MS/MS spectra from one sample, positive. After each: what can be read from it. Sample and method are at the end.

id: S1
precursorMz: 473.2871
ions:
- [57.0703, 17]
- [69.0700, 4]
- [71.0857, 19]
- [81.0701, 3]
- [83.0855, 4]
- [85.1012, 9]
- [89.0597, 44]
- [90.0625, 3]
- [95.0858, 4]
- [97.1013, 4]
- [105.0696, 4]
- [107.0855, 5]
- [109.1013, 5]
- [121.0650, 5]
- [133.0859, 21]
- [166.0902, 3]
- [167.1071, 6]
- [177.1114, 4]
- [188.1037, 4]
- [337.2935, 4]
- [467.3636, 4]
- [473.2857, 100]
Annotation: Best ion formula, uncertain: C26H42NaO6+. This ion alone may not settle the call. Confidence 0.70. It comes off at 435 s.
Fragment ions: 473.2857: C26H42NaO6+ precursor | 167.1071: C10H15O2+ | 121.0650: C8H9O+ | 109.1013: C8H13+ | 107.0855: C8H11+ | 105.0696: C8H9+ | 97.1013: C7H13+ | 95.0858: C7H11+ | 85.1012: C6H13+ | 83.0855: C6H11+ | 81.0701: C6H9+ | 71.0857: C5H11+ | 69.0700: C5H9+ | 57.0703: C4H9+

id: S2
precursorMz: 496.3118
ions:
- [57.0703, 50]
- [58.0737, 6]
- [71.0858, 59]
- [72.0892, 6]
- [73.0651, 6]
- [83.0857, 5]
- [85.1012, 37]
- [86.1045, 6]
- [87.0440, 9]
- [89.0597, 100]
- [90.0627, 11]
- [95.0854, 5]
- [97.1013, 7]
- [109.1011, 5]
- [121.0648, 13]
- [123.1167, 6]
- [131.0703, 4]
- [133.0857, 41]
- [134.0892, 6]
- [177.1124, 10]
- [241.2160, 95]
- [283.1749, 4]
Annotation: Best ion formula, uncertain: C23H46NO10+. Confidence 0.59. It comes off at 405 s.
Fragment ions: 283.1749: C12H27O7+ | 241.2160: C15H29O2+ | 177.1124: C8H17O4+ | 133.0857: C6H13O3+ | 123.1167: C9H15+ | 121.0648: C8H9O+ | 109.1011: C8H13+ | 97.1013: C7H13+ | 95.0854: C7H11+ | 89.0597: C4H9O2+ | 87.0440: C4H7O2+ | 85.1012: C6H13+ | 83.0857: C6H11+ | 73.0651: C4H9O+ | 71.0858: C5H11+ | 57.0703: C4H9+

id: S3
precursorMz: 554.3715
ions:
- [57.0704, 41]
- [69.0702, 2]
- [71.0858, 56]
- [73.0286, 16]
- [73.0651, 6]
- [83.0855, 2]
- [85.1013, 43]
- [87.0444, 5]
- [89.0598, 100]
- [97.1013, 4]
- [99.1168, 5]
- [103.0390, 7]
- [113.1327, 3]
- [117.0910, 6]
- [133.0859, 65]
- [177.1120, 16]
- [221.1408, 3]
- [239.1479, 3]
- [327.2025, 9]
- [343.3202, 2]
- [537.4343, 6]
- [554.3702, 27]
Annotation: By mass alone: 133.0859 C6H13O3+, 117.0910 C6H13O2+, 103.0390 C4H7O3+, 99.1168 C7H15+, 89.0598 C4H9O2+, 85.1013 C6H13+, 73.0651 C4H9O+, 73.0286 C3H5O2+, 71.0858 C5H11+, 57.0704 C4H9+. Possible markers: 133.0859 (polyethylene glycol unit), 89.0598 (polyethylene glycol unit). Tentative formulas, best first: C27H56NO8S+, score 0.13. It comes off at 456 s.

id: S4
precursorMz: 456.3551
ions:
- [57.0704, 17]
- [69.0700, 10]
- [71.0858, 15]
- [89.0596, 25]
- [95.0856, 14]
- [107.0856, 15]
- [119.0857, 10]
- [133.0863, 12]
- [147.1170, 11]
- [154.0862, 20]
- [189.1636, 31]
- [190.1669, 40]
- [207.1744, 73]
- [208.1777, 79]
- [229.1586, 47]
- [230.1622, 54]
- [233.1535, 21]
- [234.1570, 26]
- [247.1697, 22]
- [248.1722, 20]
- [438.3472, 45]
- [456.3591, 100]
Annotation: Ion formula C30H47O3+; adduct and structure open. The selected precursor is its M+1 isotope peak. Confidence 0.97. It comes off at 447 s.

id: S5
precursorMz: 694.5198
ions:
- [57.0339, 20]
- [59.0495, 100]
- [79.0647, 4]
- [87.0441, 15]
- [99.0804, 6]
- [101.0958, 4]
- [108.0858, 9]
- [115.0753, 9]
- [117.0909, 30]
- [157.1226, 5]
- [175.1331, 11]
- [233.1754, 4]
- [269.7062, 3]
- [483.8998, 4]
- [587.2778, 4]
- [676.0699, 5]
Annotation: Tentative formulas, best first: C47H68NO3+, score 0.52. If C47H68NO3+: main product ions: 175.1331 C9H19O3+, 157.1226 C9H17O2+, 117.0909 C6H13O2+, 115.0753 C6H11O2+, 99.0804 C6H11O+, 87.0441 C4H7O2+, 59.0495 C3H7O+, 57.0339 C3H5O+. It comes off at 522 s.

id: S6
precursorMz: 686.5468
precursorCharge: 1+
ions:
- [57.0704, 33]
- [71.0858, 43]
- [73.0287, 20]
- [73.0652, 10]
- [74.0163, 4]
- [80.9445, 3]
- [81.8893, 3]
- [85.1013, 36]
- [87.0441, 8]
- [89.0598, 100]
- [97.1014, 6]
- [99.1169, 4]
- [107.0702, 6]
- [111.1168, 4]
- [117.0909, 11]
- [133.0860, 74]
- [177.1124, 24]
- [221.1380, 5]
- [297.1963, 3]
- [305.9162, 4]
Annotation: By mass alone: 133.0860 C6H13O3+, 117.0909 C6H13O2+, 107.0702 C4H11O3+, 97.1014 C7H13+, 89.0598 C4H9O2+, 87.0441 C4H7O2+, 85.1013 C6H13+, 73.0652 C4H9O+, 73.0287 C3H5O2+, 71.0858 C5H11+, 57.0704 C4H9+. Possible markers: 133.0860 (polyethylene glycol unit), 89.0598 (polyethylene glycol unit). It comes off at 456 s.

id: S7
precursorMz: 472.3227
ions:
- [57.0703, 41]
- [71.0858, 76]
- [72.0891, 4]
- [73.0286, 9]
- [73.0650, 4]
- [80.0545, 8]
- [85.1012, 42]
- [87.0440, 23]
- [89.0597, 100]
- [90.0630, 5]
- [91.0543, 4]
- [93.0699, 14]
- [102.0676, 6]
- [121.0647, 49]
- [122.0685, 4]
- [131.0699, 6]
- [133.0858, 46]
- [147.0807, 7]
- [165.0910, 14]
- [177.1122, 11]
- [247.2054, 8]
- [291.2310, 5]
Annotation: By mass alone: 133.0858 C6H13O3+, 131.0699 C6H11O3+, 121.0647 C8H9O+, 93.0699 C7H9+, 89.0597 C4H9O2+, 87.0440 C4H7O2+, 85.1012 C6H13+, 73.0286 C3H5O2+, 71.0858 C5H11+, 57.0703 C4H9+. Possible markers: 133.0858 (polyethylene glycol unit), 89.0597 (polyethylene glycol unit). It comes off at 405 s.

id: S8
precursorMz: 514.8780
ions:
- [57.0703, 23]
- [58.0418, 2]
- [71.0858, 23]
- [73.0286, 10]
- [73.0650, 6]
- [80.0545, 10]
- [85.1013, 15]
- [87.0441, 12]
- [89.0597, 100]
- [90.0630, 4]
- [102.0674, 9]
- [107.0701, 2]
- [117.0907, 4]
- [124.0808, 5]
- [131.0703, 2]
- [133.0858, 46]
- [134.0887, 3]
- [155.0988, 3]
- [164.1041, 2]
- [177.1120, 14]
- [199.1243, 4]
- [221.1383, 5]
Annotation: By mass alone: 133.0858 C6H13O3+, 89.0597 C4H9O2+, 87.0441 C4H7O2+, 85.1013 C6H13+, 73.0650 C4H9O+, 73.0286 C3H5O2+, 71.0858 C5H11+, 57.0703 C4H9+. Possible markers: 133.0858 (polyethylene glycol unit), 89.0597 (polyethylene glycol unit). It comes off at 427 s.

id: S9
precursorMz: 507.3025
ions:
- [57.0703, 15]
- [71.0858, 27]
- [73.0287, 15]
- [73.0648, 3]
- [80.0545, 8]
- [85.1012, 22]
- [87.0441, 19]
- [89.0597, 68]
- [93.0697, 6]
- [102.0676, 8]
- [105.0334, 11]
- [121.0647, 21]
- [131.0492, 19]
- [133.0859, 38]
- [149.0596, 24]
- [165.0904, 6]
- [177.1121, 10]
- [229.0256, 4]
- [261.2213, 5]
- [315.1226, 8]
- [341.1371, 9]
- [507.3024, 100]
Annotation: By mass alone: 133.0859 C6H13O3+, 121.0647 C8H9O+, 93.0697 C7H9+, 89.0597 C4H9O2+, 87.0441 C4H7O2+, 85.1012 C6H13+, 73.0287 C3H5O2+, 71.0858 C5H11+, 57.0703 C4H9+. Possible markers: 133.0859 (polyethylene glycol unit), 89.0597 (polyethylene glycol unit). Tentative formulas, best first: C22H43N4O9+, score 0.21. It comes off at 405 s.

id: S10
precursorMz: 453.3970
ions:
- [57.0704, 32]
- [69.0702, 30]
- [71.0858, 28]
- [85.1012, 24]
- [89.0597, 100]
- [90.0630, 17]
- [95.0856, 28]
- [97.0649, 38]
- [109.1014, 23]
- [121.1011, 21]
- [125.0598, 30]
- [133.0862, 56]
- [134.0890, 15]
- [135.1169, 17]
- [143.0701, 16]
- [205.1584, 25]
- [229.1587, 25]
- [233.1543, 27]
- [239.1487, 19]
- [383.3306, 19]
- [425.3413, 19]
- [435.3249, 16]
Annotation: Ion C24H54NO6+, likely [M+NH4]+ of C24H50O6; structure open. The selected precursor is its M+1 isotope peak. Confidence 0.78. It comes off at 463 s.

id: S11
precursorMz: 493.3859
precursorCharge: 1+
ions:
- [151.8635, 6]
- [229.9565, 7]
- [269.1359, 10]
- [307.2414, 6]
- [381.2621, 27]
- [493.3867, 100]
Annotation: Best ion formula, uncertain: C28H54NaO5+. Confidence 0.79. It comes off at 598 s.
Fragment ions: 493.3867: C28H54NaO5+ precursor | 381.2621: C20H38NaO5+ | 269.1359: C12H22NaO5+

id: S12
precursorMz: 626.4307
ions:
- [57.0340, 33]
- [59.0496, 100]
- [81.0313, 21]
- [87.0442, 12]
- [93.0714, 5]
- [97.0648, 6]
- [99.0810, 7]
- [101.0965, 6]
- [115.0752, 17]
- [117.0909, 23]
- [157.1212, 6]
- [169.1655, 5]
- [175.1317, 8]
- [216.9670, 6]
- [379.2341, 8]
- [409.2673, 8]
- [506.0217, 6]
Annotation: By mass alone: 117.0909 C6H13O2+, 115.0752 C6H11O2+, 101.0965 C6H13O+, 99.0810 C6H11O+, 97.0648 C6H9O+, 87.0442 C4H7O2+, 59.0496 C3H7O+, 57.0340 C3H5O+. It comes off at 622 s.

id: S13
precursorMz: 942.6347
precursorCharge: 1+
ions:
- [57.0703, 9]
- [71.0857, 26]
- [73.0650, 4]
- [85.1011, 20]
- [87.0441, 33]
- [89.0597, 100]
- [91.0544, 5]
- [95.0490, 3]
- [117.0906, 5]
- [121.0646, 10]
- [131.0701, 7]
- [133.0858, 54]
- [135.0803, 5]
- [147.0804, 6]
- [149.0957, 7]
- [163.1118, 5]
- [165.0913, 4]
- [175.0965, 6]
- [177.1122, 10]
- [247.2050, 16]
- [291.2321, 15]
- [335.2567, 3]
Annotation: Tentatively CCCCCCCCCc1ccc(OCCOCCOCCOCCOCCOCCOCCOCCOCCOCCOCCOCCOCCOCCOCCOCCO)cc1 or a related isomer (C47H88O17, [M+NH4]+). Confidence 0.52. It comes off at 406 s.
Structure candidates for C47H88O17 [M+NH4]+, most likely first: 0.37 CCCCCCCCCc1ccc(OCCOCCOCCOCCOCCOCCOCCOCCOCCOCCOCCOCCOCCOCCOCCOCCO)cc1 | 0.07 CCCCCCC(C)(C)c1ccc(OCCOCCOCCOCCOCCOCCOCCOCCOCCOCCOCCOCCOCCOCCOCCOCCO)cc1 | 0.06 CCCCCC(C)(CC)c1ccc(OCCOCCOCCOCCOCCOCCOCCOCCOCCOCCOCCOCCOCCOCCOCCOCCO)cc1 | 0.06 CCCC(C)(CC(C)C)c1ccc(OCCOCCOCCOCCOCCOCCOCCOCCOCCOCCOCCOCCOCCOCCOCCOCCO)cc1 | 0.44 none of these
Fragment ions: 291.2321: C19H31O2+ | 247.2050: C17H27O+ | 177.1122: C8H17O4+ | 175.0965: C8H15O4+ | 165.0913: C10H13O2+ | 163.1118: C11H15O+ | 149.0957: C10H13O+ | 147.0804: C10H11O+ | 135.0803: C9H11O+ | 133.0858: C6H13O3+ | 131.0701: C6H11O3+ | 121.0646: C8H9O+ | 117.0906: C6H13O2+ | 91.0544: C7H7+ | 89.0597: C4H9O2+ | 87.0441: C4H7O2+ | 85.1011: C6H13+ | 73.0650: C4H9O+ | 71.0857: C5H11+ | 57.0703: C4H9+

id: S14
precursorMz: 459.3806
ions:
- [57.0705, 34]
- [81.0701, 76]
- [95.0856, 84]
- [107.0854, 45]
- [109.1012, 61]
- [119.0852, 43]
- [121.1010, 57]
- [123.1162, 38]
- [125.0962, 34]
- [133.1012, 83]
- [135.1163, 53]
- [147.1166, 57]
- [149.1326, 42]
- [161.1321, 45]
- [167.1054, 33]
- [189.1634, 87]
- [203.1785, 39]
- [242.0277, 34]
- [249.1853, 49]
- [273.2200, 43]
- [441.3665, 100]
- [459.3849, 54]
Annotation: By mass alone: 161.1321 C12H17+, 149.1326 C11H17+, 147.1166 C11H15+, 135.1163 C10H15+, 133.1012 C10H13+, 125.0962 C8H13O+, 121.1010 C9H13+, 119.0852 C9H11+, 109.1012 C8H13+, 107.0854 C8H11+, 95.0856 C7H11+, 81.0701 C6H9+. It comes off at 530 s.

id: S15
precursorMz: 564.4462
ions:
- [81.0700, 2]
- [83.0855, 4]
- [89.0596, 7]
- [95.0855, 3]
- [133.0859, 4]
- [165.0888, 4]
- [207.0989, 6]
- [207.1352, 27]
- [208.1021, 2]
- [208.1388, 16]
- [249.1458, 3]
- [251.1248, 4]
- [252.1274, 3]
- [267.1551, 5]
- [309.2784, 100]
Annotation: Tentatively CCCCCCCCC=CCCCCCCCC(=O)OCCOCCOCCOCCOCCOCCO or a related isomer (C30H58O8, [M+NH4]+). Confidence 0.62. It comes off at 504 s.
Structure candidates for C30H58O8 [M+NH4]+, most likely first: 0.62 CCCCCCCCC=CCCCCCCCC(=O)OCCOCCOCCOCCOCCOCCO | 0.38 none of these
Fragment ions: 309.2784: C20H37O2+

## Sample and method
Mass spectrometer: Q Exactive
Study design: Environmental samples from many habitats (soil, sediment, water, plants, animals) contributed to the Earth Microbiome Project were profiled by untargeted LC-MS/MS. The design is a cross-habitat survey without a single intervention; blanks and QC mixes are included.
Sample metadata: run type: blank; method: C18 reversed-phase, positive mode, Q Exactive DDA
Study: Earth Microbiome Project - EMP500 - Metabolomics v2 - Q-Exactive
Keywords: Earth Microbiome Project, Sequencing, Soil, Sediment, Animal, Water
